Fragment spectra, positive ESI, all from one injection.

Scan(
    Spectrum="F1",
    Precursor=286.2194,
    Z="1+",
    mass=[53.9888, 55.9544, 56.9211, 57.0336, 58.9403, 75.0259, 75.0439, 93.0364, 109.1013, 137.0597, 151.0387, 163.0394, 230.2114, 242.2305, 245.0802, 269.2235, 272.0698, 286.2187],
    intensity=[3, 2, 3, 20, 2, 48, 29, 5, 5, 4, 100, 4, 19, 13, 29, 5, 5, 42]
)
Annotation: Best ion formula, uncertain: C12H32NO6+. This ion alone may not settle the call. Eluted at 681 s.

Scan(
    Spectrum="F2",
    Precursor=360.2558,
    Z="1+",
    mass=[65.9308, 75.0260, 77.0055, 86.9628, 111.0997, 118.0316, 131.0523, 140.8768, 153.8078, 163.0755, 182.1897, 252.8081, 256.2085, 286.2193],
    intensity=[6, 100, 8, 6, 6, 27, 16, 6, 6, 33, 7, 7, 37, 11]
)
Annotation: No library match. Formula candidates: C19H38NO3S+ (73% of fragment height). If right, neutral C19H37NO3S, [M+H]+. Assuming C19H38NO3S+: fragment formulas: 286.2193 C16H32NOS+, 256.2085 C15H30NS+, 182.1897 C12H24N+, 163.0755 C10H11O2+, 131.0523 C6H11OS+, 118.0316 C4H8NOS+, 77.0055 C2H5OS+, 75.0260 C3H7S+. Eluted at 682 s.

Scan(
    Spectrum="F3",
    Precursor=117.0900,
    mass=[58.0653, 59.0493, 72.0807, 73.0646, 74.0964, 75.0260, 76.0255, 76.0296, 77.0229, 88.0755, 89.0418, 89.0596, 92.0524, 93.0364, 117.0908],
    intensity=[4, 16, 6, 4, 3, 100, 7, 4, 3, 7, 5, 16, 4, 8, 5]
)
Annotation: Best ion formula, uncertain: C6H13O2+. This ion alone may not settle the call. Much of the strong signal is not assigned to this ion. Eluted at 683 s.

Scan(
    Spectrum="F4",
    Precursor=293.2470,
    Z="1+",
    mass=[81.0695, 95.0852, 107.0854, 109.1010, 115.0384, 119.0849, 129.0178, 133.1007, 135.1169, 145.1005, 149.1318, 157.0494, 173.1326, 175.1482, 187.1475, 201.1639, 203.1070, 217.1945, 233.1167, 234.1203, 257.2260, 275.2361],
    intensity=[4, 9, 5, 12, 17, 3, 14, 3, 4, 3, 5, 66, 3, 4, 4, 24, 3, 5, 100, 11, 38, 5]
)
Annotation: Likely formula C19H32O2 ([M+H]+, ion C19H33O2+). Much of the strong signal is not assigned to this ion. Eluted at 683 s.

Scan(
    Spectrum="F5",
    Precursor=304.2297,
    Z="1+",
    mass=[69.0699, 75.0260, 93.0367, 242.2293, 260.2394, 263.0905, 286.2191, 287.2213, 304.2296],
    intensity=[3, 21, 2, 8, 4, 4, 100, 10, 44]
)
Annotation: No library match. Formula candidates: C16H34NO2S+ (72% of fragment height). Losses from the precursor: H2O to 286.2191. Eluted at 684 s.

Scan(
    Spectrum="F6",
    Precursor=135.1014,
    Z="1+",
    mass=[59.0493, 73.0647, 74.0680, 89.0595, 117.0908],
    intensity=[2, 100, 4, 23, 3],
    annotation=["", "C4H9O+ from *CCOCC", "", "C4H9O2+", ""]
)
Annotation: [M+H]+ of C6H14O3, probably 2-(2-Ethoxyethoxy)ethanol, CCOCCOCCO. Class: Organooxygen compounds. Estimated probability 0.80. Eluted at 687 s.
Chance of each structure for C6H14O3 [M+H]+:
2-(2-Ethoxyethoxy)ethanol, CCOCCOCCO, p=0.80
none of these, p=0.20

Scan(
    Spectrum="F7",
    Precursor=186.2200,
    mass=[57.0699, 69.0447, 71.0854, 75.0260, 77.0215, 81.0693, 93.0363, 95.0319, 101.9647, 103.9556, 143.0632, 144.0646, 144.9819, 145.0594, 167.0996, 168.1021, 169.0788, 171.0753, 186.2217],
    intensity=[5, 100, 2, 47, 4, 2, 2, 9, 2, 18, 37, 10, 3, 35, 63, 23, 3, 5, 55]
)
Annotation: Best ion formula, uncertain: C12H28N+. Possibly formed in the source. Much of the strong signal is not assigned to this ion. Eluted at 687 s.

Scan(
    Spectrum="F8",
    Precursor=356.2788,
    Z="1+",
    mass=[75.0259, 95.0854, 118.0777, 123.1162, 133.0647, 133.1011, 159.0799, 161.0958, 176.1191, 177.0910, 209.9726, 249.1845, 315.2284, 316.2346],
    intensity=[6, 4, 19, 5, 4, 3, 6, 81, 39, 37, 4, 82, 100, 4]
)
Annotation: Best ion formula, uncertain: C20H38NO4+. Much of the strong signal is not assigned to this ion. Eluted at 690 s.

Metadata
The study covers: Bacteria, Fungi
Instrument: Q Exactive Plus
Run details: extract: 50% methanol soak; method: reverse phase LC-MS/MS, Q Exactive Plus; material: wood shavings extract
Study: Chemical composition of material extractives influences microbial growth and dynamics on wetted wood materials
Keywords: metabolomics, built environment, wood
MassIVE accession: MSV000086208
